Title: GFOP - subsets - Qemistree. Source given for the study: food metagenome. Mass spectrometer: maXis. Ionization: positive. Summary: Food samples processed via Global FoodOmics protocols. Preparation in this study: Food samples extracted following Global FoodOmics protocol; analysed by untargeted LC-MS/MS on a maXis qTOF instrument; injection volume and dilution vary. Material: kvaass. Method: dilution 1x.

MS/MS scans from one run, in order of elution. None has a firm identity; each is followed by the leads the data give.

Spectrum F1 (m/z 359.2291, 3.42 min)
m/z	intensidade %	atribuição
200.1382	100	C9H18N3O2+
188.0715	24
183.1127	50	C9H15N2O2+
166.0849	19	C9H12NO2+
155.1179	81	C8H15N2O+
141.1013	81	C7H13N2O+
129.1003	26
120.0792	23
110.0704	30	C5H8N3+
86.0965	93	C5H12N+
[M+H]+ of C16H30N4O5; a weak lead is Asn-Ile-Leu, CCC(C)C(NC(=O)C(N)CC(N)=O)C(=O)NC(CC(C)C)C(=O)O or something close to it.

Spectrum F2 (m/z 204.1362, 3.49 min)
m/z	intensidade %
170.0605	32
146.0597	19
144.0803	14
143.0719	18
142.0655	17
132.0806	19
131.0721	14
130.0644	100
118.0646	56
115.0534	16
By mass alone: 144.0803 C10H10N+, 132.0806 C9H10N+, 130.0644 C9H8N+, 118.0646 C8H8N+, 115.0534 C9H7+. Possible markers: 130.0644 (indole methylene). No formula scored well. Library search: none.

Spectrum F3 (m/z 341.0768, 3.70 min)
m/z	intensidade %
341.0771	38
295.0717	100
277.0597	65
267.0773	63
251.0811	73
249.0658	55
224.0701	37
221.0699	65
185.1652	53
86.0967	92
Ion C17H13N2O6+, likely [M+H]+ of C17H12N2O6; structure open.

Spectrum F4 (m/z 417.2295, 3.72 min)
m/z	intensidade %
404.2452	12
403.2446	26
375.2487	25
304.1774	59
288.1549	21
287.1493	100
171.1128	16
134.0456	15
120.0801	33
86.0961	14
By mass alone: 134.0456 C5H4N5+, 120.0801 C8H10N+, 86.0961 C5H12N+. Possible markers: 120.0801 (phenylalanine immonium). No formula scored well. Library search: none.

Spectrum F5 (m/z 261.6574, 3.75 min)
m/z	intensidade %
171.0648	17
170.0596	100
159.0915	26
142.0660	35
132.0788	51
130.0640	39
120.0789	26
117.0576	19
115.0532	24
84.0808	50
No formula scored well. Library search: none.

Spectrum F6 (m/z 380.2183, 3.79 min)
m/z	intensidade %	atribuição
265.1550	13
216.1210	8
202.1104	13
187.1432	29	C9H19N2O2+
177.0546	7	C10H9O3+
143.0938	12
129.1016	11	C6H13N2O+
121.0835	9
120.0811	100	C8H10N+
86.0959	22	C5H12N+
Tentative composition C19H30N3O5+. This scan alone may not settle the call.

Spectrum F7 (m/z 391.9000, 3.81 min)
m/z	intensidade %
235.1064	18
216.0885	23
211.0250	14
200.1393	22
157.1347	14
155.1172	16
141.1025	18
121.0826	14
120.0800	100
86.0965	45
By mass alone: 155.1172 C8H15N2O+, 141.1025 C7H13N2O+, 120.0800 C8H10N+, 86.0965 C5H12N+. Possible markers: 120.0800 (phenylalanine immonium), 86.0965 (leucine or isoleucine immonium). No formula scored well. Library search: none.

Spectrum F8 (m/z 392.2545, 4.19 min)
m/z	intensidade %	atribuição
199.1796	38	C11H23N2O+
194.0512	10
193.0491	100	C10H9O4+
181.0858	21	C10H13O3+
162.0266	13
161.0229	66	C9H5O3+
151.0392	15	C8H7O3+
133.0281	51	C8H5O2+
120.0793	15
86.0966	64	C5H12N+
Ion C21H34N3O4+, likely [M+H]+ of C21H33N3O4; structure open. This scan alone may not settle the call.

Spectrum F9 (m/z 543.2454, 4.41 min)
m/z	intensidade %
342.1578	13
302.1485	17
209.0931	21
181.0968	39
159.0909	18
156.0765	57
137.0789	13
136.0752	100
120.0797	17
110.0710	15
By mass alone: 159.0909 C10H11N2+, 136.0752 C8H10NO+, 120.0797 C8H10N+, 110.0710 C5H8N3+. Possible markers: 159.0909 (tryptophan immonium), 136.0752 (tyrosine immonium), 120.0797 (phenylalanine immonium). No formula scored well. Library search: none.

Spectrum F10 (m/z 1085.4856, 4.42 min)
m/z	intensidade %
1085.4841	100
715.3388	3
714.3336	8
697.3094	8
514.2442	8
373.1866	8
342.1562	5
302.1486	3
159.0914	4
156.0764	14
By mass alone: 159.0914 C10H11N2+, 156.0764 C6H10N3O2+. Possible markers: 159.0914 (tryptophan immonium). No formula scored well. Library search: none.

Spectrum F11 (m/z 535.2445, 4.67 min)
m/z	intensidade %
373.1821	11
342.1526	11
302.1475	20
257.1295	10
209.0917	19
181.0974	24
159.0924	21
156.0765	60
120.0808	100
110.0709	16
By mass alone: 120.0808 C8H10N+, 110.0709 C5H8N3+. Possible markers: 120.0808 (phenylalanine immonium), 110.0709 (histidine immonium). No formula scored well. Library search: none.

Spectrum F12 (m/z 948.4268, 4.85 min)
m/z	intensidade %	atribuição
948.4257	31	C49H58N9O11+ precursor
560.2525	51
373.1867	53
302.1499	57	C16H20N3O3+
285.1234	37	C16H17N2O3+
276.1342	23	C14H18N3O3+
257.1283	39	C15H17N2O2+
205.0971	100	C11H13N2O2+
188.0704	51	C11H10NO2+
136.0755	25	C8H10NO+
Tentative composition C49H58N9O11+.

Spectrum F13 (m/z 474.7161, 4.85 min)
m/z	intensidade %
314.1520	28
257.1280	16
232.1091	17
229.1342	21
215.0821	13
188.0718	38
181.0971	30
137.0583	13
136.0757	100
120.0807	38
By mass alone: 136.0757 C8H10NO+, 120.0807 C8H10N+. Possible markers: 136.0757 (tyrosine immonium), 120.0807 (phenylalanine immonium). No formula scored well. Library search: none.

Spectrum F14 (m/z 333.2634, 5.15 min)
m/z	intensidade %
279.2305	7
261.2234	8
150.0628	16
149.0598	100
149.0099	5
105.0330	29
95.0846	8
Composition C18H37O5+; not identified further. This scan alone may not settle the call.

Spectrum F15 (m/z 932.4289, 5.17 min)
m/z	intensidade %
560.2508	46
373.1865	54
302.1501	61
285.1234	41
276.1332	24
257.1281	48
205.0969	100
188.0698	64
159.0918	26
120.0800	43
By mass alone: 159.0918 C10H11N2+, 120.0800 C8H10N+. Possible markers: 159.0918 (tryptophan immonium), 120.0800 (phenylalanine immonium). No formula scored well. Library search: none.
